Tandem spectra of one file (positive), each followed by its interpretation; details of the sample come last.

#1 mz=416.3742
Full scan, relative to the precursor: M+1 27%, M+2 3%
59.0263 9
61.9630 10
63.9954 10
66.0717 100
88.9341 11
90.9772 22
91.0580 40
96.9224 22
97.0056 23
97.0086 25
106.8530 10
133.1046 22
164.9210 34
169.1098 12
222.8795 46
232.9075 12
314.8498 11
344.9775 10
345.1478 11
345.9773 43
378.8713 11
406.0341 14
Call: Best ion formula, uncertain: C24H50NO4+. This scan alone may not settle the call. Some main peaks are unassigned, so the spectrum may be mixed. RT = 9.5 min Collision energy 27.5.

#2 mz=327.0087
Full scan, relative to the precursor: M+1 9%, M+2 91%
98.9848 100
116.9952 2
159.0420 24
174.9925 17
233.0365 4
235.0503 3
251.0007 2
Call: Best ion formula, uncertain: C9H19Cl3O4P+. RT = 9.6 min Collision energy 27.5.

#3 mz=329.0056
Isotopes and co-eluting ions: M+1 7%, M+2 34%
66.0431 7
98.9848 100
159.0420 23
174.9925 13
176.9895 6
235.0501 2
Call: Best ion formula, uncertain: C9H19Cl3O4P+. The selected precursor is its M+2 isotope peak. RT = 9.6 min Collision energy 27.5.

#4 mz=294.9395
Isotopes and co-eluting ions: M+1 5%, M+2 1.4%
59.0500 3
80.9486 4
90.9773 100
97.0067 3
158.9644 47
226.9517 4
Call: Likely inorganic or metal-containing ion. RT = 9.6 min Collision energy 27.5.

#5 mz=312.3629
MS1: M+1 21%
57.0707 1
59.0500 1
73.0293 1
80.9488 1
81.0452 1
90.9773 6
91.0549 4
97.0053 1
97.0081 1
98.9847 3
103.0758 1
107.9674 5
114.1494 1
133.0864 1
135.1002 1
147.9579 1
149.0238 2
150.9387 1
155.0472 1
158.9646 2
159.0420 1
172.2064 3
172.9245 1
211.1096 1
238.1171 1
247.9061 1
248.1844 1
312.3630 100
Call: Best ion formula, uncertain: C21H46N+. The call may need more than this one scan. RT = 9.6 min Collision energy 27.5.

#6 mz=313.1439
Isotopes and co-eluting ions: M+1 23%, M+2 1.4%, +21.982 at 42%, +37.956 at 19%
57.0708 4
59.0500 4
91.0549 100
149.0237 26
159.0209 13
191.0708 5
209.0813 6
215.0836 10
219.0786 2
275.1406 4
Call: [M+H]+ of C19H20O4; probably Benzyl butyl phthalate, CCCCOC(=O)c1ccccc1C(=O)OCc1ccccc1 or a near isomer. Likely class: Benzene and substituted derivatives. RT = 9.6 min Collision energy 27.5.
Annotated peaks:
91.0549 C7H7+
149.0237 C8H5O3+
191.0708 C11H11O3+
209.0813 C11H13O4+
Candidates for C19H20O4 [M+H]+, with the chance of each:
Benzyl butyl phthalate, CCCCOC(=O)c1ccccc1C(=O)OCc1ccccc1 (0.83)
not listed (0.17)

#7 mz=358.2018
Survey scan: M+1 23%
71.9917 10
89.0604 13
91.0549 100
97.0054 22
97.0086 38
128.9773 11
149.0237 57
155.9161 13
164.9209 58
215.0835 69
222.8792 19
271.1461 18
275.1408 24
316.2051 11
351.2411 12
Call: Best ion formula, uncertain: C21H28NO4+. The call may need more than this one scan. Some main peaks are unassigned, so the spectrum may be mixed. RT = 9.6 min Collision energy 27.5.

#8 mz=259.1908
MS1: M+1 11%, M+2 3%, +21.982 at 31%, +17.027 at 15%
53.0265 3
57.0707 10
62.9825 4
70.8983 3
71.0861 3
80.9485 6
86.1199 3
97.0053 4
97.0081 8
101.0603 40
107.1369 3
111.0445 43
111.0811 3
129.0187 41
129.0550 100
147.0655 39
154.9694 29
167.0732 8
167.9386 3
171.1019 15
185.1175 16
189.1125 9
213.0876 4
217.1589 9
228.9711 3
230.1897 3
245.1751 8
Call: Likely formula C14H26O4 ([M+H]+, ion C14H27O4+). Likely class: Fatty Acyls. RT = 9.5 min Collision energy 27.5.
Annotated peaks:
57.0707 C4H9+
101.0603 C5H9O2+
111.0445 C6H7O2+
129.0550 C6H9O3+
147.0655 C6H11O4+
171.1019 C9H15O3+
185.1175 C10H17O3+
189.1125 C9H17O4+
245.1751 C13H25O4+
Candidates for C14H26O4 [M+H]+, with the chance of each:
Diisobutyl adipate, CC(C)COC(=O)CCCCC(=O)OCC(C)C (0.30)
dibutyladipate, CCCCOC(=O)CCCCC(=O)OCCCC (0.21)
not listed (0.49)

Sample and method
MS platform: Thermo Q Exactive Orbitrap
Study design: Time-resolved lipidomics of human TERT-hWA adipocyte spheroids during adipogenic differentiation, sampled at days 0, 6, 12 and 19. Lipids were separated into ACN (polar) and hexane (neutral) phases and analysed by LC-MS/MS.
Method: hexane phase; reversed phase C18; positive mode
Run type: blank
Data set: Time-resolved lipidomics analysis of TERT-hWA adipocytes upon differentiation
